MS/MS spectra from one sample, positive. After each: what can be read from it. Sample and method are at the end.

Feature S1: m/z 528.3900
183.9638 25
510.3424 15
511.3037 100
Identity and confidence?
Best ion formula, uncertain: C29H54NO7+. This scan alone may not settle the call. Much of the strong signal is not assigned to this ion. Eluted at 7.7 min.

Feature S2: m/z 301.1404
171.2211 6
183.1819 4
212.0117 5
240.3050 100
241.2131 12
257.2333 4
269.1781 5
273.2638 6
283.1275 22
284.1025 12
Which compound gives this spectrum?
Composition C16H22NaO4+; not identified further. Another ion of the same compound would help confirm this. Much of the strong signal is not assigned to this ion. Eluted at 8.3 min.

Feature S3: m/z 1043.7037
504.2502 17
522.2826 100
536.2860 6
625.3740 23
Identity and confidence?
Composition C52H105N2O14P2+; not identified further. This scan alone may not settle the call. Much of the strong signal is not assigned to this ion. Eluted at 7.8 min.

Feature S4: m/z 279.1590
149.0235 100 C8H5O3+
229.9244 9
What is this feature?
Likely formula C16H22O4 ([M+H]+, ion C16H23O4+). Class: Benzene and substituted derivatives. Eluted at 8.0 min.
Structure candidates for C16H22O4 [M+H]+, most likely first: 0.30 Dibutyl phthalate, CCCCOC(=O)c1ccccc1C(=O)OCCCC; 0.08 Diisobutyl phthalate, CC(C)COC(=O)c1ccccc1C(=O)OCC(C)C; 0.05 MEHP, CCCCC(CC)COC(=O)c1ccccc1C(=O)O; 0.05 Octyl hydrogen phthalate, CCCCCCCCOC(=O)c1ccccc1C(=O)O; 0.52 not listed

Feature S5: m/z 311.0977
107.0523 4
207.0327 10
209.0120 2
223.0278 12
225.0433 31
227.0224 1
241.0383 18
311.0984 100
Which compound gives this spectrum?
Likely siloxane background ion. Eluted at 8.2 min.

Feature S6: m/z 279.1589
149.0235 100 C8H5O3+
229.9236 13
What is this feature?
Likely formula C16H22O4 ([M+H]+, ion C16H23O4+). Class: Benzene and substituted derivatives. Eluted at 8.3 min.
Structure candidates for C16H22O4 [M+H]+, most likely first: 0.30 Dibutyl phthalate, CCCCOC(=O)c1ccccc1C(=O)OCCCC; 0.08 Diisobutyl phthalate, CC(C)COC(=O)c1ccccc1C(=O)OCC(C)C; 0.05 MEHP, CCCCC(CC)COC(=O)c1ccccc1C(=O)O; 0.05 Octyl hydrogen phthalate, CCCCCCCCOC(=O)c1ccccc1C(=O)O; 0.52 not listed

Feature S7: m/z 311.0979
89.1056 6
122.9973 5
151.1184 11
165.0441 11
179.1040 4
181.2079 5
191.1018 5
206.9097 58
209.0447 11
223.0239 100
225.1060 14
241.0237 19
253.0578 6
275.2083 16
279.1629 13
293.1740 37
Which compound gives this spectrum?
Likely siloxane background ion. This scan alone may not settle the call. Eluted at 8.4 min.

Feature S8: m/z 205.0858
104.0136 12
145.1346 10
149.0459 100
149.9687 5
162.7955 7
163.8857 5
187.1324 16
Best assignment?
Likely siloxane background ion. This scan alone may not settle the call. Eluted at 8.4 min.

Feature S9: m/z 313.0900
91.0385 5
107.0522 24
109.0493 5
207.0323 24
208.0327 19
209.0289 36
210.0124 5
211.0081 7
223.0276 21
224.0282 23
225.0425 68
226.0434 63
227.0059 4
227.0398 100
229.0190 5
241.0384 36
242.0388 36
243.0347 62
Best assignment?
Small ions: 109.0493 C3H9O4+, 91.0385 C3H7O3+. No formula scored well. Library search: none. Eluted at 8.3 min.

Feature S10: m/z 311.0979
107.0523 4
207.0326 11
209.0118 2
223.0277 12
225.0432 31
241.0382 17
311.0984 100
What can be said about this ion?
Likely siloxane background ion. Eluted at 8.4 min.

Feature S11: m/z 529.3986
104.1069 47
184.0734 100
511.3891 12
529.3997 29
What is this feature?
Losses from the precursor: H2O to 511.3891. Formula candidates: C32H53N2O4+, score 0.80; C25H58N2O7P+, score 0.18. The first would be C32H52N2O4 as [M+H]+. Under C32H53N2O4+: main product ions: 511.3891 C32H51N2O3+, 104.1069 C5H14NO+. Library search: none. Eluted at 7.8 min.

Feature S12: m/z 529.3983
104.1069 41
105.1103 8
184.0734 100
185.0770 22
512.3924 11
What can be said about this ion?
Small ions: 104.1069 C5H14NO+. Formula candidates: C25H58N2O7P+, score 0.12. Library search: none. Eluted at 7.8 min.

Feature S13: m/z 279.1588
149.0235 100 C8H5O3+
229.9238 14
239.9210 6
Best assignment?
Likely formula C16H22O4 ([M+H]+, ion C16H23O4+). Eluted at 8.2 min.
Structure candidates for C16H22O4 [M+H]+, most likely first: 0.30 Dibutyl phthalate, CCCCOC(=O)c1ccccc1C(=O)OCCCC; 0.08 Diisobutyl phthalate, CC(C)COC(=O)c1ccccc1C(=O)OCC(C)C; 0.05 MEHP, CCCCC(CC)COC(=O)c1ccccc1C(=O)O; 0.05 Octyl hydrogen phthalate, CCCCCCCCOC(=O)c1ccccc1C(=O)O; 0.52 not listed

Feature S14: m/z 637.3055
337.0241 6 C11H15O8P2+
393.0868 16 C15H23O8P2+
525.1807 35 C25H35O8P2+
581.2434 100 C29H43O8P2+ (C4H8 lost)
637.3064 14 C33H51O8P2+ (precursor)
What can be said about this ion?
Best ion formula, uncertain: C33H51O8P2+. Another ion of the same compound would help confirm this. Eluted at 8.0 min.

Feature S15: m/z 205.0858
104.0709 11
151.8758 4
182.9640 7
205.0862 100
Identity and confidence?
Best ion formula, uncertain: C12H13O3+. Eluted at 8.6 min.

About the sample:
Organism: Homo sapiens
Mass spectrometer: LTQ Velos ETD
Material: blood plasma
Clinical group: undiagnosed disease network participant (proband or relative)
Method: LC-MS/MS lipidomics, positive mode
Project: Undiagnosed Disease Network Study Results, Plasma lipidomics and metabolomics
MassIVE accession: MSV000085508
